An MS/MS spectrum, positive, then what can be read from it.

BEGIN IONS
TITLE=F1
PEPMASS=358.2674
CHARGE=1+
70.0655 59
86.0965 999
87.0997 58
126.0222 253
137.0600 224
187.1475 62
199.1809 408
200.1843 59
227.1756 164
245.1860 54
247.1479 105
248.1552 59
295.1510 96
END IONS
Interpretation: Tentative composition C18H36N3O4+. A better scan would help confirm this. RT = 167 s.
Annotated peaks: 70.0655: C4H8N+; 86.0965: C5H12N+; 137.0600: C8H9O2+; 187.1475: C14H19+; 199.1809: C11H23N2O+; 227.1756: C12H23N2O2+; 245.1860: C12H25N2O3+

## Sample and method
Source: Mus musculus
Instrument: Q Exactive
Sample: genotype: Ldlr knockout; medium: high-fat diet; time: age 10.5 weeks; health: healthy; material: feces; treatment: air (control); method: RPLC positive mode Q Exactive
Study: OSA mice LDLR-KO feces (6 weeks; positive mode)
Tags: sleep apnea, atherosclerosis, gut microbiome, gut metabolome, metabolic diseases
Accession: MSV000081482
